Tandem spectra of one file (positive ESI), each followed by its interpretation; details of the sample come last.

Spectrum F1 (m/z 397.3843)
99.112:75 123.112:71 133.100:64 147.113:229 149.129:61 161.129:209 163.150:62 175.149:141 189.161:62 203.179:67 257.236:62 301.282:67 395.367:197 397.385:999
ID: Ion formula C29H49+; adduct and structure open. This scan alone may not settle the call. Eluted at 358 s.

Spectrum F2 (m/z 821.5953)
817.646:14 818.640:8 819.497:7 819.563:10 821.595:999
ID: Best ion formula, uncertain: C42H86NaO13+. Another ion of the same compound would help confirm this. Eluted at 358 s.

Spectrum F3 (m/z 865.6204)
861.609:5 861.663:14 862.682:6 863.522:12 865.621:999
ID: Best ion formula, uncertain: C44H90NaO14+. Another ion of the same compound would help confirm this. Eluted at 358 s.

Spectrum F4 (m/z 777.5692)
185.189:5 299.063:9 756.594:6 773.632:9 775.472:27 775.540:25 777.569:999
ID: Ion formula C40H82NaO12+; adduct and structure open. Another ion of the same compound would help confirm this. Eluted at 358 s.

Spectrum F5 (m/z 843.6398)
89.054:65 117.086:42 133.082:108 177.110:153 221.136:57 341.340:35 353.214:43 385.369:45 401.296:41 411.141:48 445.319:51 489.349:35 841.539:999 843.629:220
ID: Best ion formula, uncertain: C44H91O14+. This scan alone may not settle the call. Some main peaks are unassigned, so the spectrum may be mixed. Eluted at 358 s.

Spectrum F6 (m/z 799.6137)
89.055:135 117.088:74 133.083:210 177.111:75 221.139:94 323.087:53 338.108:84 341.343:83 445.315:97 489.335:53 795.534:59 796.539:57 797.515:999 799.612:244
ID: Best ion formula, uncertain: C42H87O13+. Another ion of the same compound would help confirm this. Some main peaks are unassigned, so the spectrum may be mixed. Eluted at 358 s.

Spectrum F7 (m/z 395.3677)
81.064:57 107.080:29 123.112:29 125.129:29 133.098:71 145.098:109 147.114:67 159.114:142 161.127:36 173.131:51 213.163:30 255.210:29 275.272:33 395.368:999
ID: Ion formula C29H47+; adduct and structure open. This scan alone may not settle the call. Eluted at 359 s.

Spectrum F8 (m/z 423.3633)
95.081:75 109.097:118 121.098:138 123.113:77 203.179:79[C15H23+] 205.159:81[C14H21O+] 205.196:101[C15H25+] 217.193:125[C16H25+] 219.174:185[C15H23O+] 327.269:510[C23H35O+] 328.274:131 339.270:185[C24H35O+] 340.277:76 423.363:999[C30H47O+ (precursor)]
ID: C30H47O+; most likely C30H46O as [M+H]+. No structure assigned. Eluted at 359 s.

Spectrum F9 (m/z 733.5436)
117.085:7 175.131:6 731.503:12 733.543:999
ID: Best ion formula, uncertain: C38H78NaO11+. Another ion of the same compound would help confirm this. Eluted at 361 s.

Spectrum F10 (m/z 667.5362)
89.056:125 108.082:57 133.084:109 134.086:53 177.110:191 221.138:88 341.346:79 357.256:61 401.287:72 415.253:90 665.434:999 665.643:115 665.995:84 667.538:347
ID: C36H75O10+; most likely C36H74O10 as [M+H]+. No structure assigned. Eluted at 362 s.

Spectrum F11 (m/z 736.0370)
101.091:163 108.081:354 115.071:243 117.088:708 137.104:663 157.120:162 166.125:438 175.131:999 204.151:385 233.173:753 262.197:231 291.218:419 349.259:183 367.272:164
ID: By mass alone: 108.081 C7H10N+. Eluted at 365 s.

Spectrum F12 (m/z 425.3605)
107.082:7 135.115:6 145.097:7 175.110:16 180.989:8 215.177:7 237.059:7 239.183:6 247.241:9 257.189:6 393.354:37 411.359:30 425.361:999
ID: Ion formula C24H50NaO4+; adduct and structure open. Another ion of the same compound would help confirm this. Eluted at 366 s.

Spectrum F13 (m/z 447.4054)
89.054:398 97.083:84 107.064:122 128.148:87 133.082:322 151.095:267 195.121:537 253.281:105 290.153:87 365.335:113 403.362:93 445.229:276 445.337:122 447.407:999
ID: Best ion formula, uncertain: C26H55O5+. This scan alone may not settle the call. Eluted at 366 s.

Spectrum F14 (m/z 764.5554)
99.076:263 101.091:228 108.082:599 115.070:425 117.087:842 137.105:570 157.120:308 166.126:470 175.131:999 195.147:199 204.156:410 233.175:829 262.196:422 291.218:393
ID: Best ion formula, uncertain: C42H79NNaO9+. Another ion of the same compound would help confirm this. Some main peaks are unassigned, so the spectrum may be mixed. Eluted at 372 s.

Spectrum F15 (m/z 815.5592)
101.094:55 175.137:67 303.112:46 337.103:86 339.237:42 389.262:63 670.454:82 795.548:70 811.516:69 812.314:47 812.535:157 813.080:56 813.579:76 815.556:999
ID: Best ion formula, uncertain: C46H81NaO8P+. Another ion of the same compound would help confirm this. Eluted at 378 s.

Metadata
Organism or sample type: Homo sapiens
Instrument: maXis
Study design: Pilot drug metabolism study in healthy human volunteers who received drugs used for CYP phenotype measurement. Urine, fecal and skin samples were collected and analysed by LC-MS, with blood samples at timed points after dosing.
Material: skin
Clinical group: healthy
Title: DrugMetabolism
